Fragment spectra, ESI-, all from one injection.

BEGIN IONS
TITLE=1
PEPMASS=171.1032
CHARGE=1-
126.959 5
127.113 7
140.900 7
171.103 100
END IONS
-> Composition C9H15O3-; not identified further. Observed at 9.0 min. Collision energy 40.

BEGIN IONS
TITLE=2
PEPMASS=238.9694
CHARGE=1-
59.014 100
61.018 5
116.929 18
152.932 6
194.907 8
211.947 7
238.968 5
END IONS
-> Formula candidates: C6H7O6S2-, score 0.56. Top candidate: [M-H]- of C6H8O6S2. Assuming C6H7O6S2-: assigned ions: 152.932 C2HO4S2-, 59.014 C2H3O2-. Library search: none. Observed at 8.8 min. Collision energy 40.

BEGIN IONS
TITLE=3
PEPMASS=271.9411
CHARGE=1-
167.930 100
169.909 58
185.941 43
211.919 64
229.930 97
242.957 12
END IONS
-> Reads as inorganic or metal-containing ion. Observed at 8.8 min. Collision energy 40.

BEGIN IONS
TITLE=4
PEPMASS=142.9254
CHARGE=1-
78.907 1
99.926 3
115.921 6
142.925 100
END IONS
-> Tentative composition C3BrN2-. This scan alone may not settle the call. Observed at 8.9 min. Collision energy 40.

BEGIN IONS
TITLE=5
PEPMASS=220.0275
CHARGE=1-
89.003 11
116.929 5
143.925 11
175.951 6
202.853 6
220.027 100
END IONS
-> Reads as inorganic or metal-containing ion. Observed at 9.0 min. Collision energy 40.

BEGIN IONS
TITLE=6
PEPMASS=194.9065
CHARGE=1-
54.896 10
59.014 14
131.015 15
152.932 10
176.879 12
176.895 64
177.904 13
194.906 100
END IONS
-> Reads as inorganic or metal-containing ion. Observed at 9.1 min. Collision energy 40.

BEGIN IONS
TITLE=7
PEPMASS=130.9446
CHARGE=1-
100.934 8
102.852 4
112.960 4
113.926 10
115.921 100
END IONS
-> Reads as inorganic or metal-containing ion. Observed at 9.1 min. Collision energy 40.

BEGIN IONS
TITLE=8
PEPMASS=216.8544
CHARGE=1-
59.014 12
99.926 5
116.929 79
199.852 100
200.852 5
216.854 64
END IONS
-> Reads as inorganic or metal-containing ion. Observed at 8.9 min. Collision energy 40.

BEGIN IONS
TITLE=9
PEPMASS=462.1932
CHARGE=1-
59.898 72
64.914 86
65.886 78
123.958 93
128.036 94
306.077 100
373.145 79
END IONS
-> Tentative composition C19H32N3O8S-. This scan alone may not settle the call. Some main peaks are unassigned, so the spectrum may be mixed. Observed at 9.0 min. Collision energy 40.

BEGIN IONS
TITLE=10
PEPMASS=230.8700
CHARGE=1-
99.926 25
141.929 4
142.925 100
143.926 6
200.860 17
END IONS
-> Reads as inorganic or metal-containing ion. The spectrum may be mixed. Observed at 9.1 min. Collision energy 40.

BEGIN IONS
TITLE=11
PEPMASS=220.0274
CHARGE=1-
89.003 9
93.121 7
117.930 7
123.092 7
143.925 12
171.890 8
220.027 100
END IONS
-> Reads as inorganic or metal-containing ion. This scan alone may not settle the call. Observed at 8.9 min. Collision energy 40.

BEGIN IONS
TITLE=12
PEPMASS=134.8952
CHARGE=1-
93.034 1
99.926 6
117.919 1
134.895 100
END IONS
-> Reads as inorganic or metal-containing ion. This scan alone may not settle the call. Observed at 9.0 min. Collision energy 40.

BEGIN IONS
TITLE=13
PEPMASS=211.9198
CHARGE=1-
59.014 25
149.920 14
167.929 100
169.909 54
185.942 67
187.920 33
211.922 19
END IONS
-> Reads as inorganic or metal-containing ion. Observed at 8.9 min. Collision energy 40.

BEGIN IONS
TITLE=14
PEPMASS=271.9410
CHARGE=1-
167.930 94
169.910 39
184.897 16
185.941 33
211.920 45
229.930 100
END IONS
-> Reads as inorganic or metal-containing ion. Observed at 9.0 min. Collision energy 40.

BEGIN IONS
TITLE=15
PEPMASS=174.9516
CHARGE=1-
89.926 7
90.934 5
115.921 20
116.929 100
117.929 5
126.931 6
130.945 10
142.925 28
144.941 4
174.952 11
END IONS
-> Reads as inorganic or metal-containing ion. Observed at 9.1 min. Collision energy 40.

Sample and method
Sample origin: Mus musculus
Acquired on: Thermo Q Exactive HF hybrid Orbitrap
This injection: strain: C57 (wild-type control for Shank3b); genotype: wild type; material: anterior cingulate cortex; treatment: WT; sample source: Anterior Cingulate Cortex; chromatography: Reversed phase; Thermo Hypersil GOLD aQ (100 x 2.1mm,1.9um)
Title: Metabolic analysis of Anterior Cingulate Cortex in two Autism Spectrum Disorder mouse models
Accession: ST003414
